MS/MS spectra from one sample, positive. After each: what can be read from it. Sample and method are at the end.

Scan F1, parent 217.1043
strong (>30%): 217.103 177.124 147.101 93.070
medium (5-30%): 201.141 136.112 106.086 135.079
Low-mass fragments fit 106.086 C4H12NO2+, 93.070 C7H9+. No confident formula. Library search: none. Observed at 593 s.

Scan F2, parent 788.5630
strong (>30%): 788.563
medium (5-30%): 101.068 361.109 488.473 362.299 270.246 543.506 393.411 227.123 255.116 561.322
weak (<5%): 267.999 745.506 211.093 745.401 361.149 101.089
Ion formula probably C46H79NO7P+. This scan alone may not settle the call. Confidence 0.68. Observed at 601 s.
Peak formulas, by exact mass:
  788.563 C46H79NO7P+ precursor
  745.506 C43H72NO7P+•
  561.322 C31H48NO6P+•
  393.411 C27H53O+
  255.116 C20H15+

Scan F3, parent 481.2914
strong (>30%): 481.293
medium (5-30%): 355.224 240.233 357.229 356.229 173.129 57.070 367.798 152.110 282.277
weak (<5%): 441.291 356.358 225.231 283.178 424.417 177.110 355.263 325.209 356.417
The ion is C28H42NaO5+. This scan alone may not settle the call. Observed at 612 s.

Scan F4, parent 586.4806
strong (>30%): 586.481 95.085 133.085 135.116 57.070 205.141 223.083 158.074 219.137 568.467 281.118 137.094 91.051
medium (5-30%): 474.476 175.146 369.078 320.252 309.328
Low-mass fragments fit 95.085 C7H11+, 57.070 C4H9+. No confident formula. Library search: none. Observed at 612 s.

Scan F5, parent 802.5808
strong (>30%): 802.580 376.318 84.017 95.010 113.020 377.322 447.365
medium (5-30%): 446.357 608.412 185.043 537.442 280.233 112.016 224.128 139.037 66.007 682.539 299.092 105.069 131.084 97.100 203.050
Low-mass fragments fit 105.069 C8H9+, 97.100 C7H13+. No confident formula. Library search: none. Observed at 623 s.

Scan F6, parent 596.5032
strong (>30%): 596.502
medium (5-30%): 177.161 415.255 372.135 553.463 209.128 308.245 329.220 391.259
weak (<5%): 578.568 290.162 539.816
Ion formula probably C37H67NNaO3+. Another ion of the same compound would help confirm this. Observed at 663 s.

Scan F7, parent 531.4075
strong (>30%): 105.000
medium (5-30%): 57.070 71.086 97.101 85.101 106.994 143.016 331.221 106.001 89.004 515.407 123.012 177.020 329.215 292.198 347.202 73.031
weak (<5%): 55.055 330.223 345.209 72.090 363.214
[M+H]+ of C30H58O5S; probably CCCCCCCCCCCCOC(=O)CCSCCC(=O)OCCCCCCC(O)CCCCC or a near isomer. Confidence 0.82. Observed at 705 s.
Candidates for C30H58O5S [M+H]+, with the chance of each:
  Didodecyl 3,3'-sulphinylbispropionate, CCCCCCCCCCCCOC(=O)CC[S+]([O-])CCC(=O)OCCCCCCCCCCCC (30%)
  CCCCCCCCCCCCOC(=O)CCSCCC(=O)OCCCCCCC(O)CCCCC (5%)
  CCCCCCCCCCCCOC(=O)CCSCC(O)C(=O)OCCCCCCCCCCCC (4%)
  CC(C)CCCCCCCCCOC(=O)CC[S+]([O-])CCC(=O)OCCCCCCCCCC(C)C (in silico) (3%)
  CCCCCCCCCCCCOC(=O)CCSCCC(=O)OCCCCCCCCCCCCO (in silico) (3%)
  none of these (55%)
Peak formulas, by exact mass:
  329.215 C18H33O3S+
  143.016 C6H7O2S+
  105.000 C3H5O2S+
  97.101 C7H13+
  85.101 C6H13+
  71.086 C5H11+
  57.070 C4H9+
  55.055 C4H7+

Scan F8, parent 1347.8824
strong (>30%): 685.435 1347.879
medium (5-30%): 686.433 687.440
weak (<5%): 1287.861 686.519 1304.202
The ion is C84H126NaO8P2+. Another ion of the same compound would help confirm this. Much of the strong signal is not assigned to this ion. Observed at 717 s.

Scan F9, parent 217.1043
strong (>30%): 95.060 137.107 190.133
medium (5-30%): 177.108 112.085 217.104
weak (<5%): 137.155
Low-mass fragments fit 137.107 C8H13N2+, 95.060 C5H7N2+. No confident formula. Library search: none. Observed at 788 s.

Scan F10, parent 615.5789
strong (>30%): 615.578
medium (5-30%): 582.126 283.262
The ion is C38H76N2NaO2+. Another ion of the same compound would help confirm this. Observed at 805 s.

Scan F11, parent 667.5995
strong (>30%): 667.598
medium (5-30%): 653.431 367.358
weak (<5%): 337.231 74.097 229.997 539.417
Ion formula probably C43H80NaO3+. Another ion of the same compound would help confirm this. Observed at 819 s.

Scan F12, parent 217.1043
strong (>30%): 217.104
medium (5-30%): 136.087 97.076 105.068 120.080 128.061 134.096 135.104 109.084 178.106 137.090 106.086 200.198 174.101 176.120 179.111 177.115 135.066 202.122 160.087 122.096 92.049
Low-mass fragments fit 122.096 C8H12N+, 120.080 C8H10N+, 106.086 C4H12NO2+, 97.076 C5H9N2+, 92.049 C6H6N+. No confident formula. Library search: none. Observed at 863 s.

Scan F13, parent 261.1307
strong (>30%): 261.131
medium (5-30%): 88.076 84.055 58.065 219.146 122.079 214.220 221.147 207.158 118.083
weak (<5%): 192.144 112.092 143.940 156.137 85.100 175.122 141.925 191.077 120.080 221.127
Precursor loses C6H8O6 to 85.100. Low-mass fragments fit 120.080 C8H10N+, 88.076 C4H10NO+, 58.065 C3H8N+. No confident formula. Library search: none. Observed at 865 s.

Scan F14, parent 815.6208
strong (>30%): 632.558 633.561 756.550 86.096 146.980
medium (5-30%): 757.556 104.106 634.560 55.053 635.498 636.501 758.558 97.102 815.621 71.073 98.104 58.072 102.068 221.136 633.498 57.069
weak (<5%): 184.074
Ion formula probably C43H89N2NaO8P+. Another ion of the same compound would help confirm this. Confidence 0.82. Observed at 868 s.
Peak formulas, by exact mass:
  815.621 C43H89N2NaO8P+ precursor
  756.550 C40H80NNaO8P+ loss of C3H9N
  633.498 C34H70N2O6P+
  104.106 C5H14NO+
  97.102 C7H13+
  86.096 C5H12N+
  57.069 C4H9+
  55.053 C4H7+

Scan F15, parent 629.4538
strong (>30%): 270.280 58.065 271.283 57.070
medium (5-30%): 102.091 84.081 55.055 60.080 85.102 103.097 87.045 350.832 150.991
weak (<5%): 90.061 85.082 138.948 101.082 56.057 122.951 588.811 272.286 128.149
Low-mass fragments fit 87.045 C4H7O2+, 85.102 C6H13+, 84.081 C5H10N+, 60.080 C3H10N+, 58.065 C3H8N+, 57.070 C4H9+. No confident formula. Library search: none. Observed at 882 s.

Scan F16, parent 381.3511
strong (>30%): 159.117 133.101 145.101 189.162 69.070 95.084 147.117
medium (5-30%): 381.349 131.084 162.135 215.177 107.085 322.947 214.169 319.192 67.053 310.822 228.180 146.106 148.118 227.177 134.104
Ion formula probably C28H45+. Observed at 889 s.

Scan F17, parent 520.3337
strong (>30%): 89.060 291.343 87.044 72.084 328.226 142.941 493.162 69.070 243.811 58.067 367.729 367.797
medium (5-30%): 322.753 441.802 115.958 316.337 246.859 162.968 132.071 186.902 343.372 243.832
[M+NH4]+ of C22H46O12, probably undecaethylene glycol, OCCOCCOCCOCCOCCOCCOCCOCCOCCOCCOCCO. Much of the strong signal is not assigned to this ion. Observed at 907 s.

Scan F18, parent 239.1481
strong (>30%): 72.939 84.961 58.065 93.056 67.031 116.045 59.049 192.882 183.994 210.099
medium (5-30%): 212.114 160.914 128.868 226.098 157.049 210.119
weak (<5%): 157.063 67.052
Low-mass fragments fit 59.049 C3H7O+, 58.065 C3H8N+. No confident formula. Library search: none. Observed at 924 s.

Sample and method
Organism or sample type: Tunicata
MS platform: 6545 Q-TOF LC/MS
Preparation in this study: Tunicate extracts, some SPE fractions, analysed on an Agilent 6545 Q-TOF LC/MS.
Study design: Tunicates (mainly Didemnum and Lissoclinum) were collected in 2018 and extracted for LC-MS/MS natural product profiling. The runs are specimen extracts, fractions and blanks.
Material: tunicate
Method: Agilent 6545 Q-TOF LC/MS
Study: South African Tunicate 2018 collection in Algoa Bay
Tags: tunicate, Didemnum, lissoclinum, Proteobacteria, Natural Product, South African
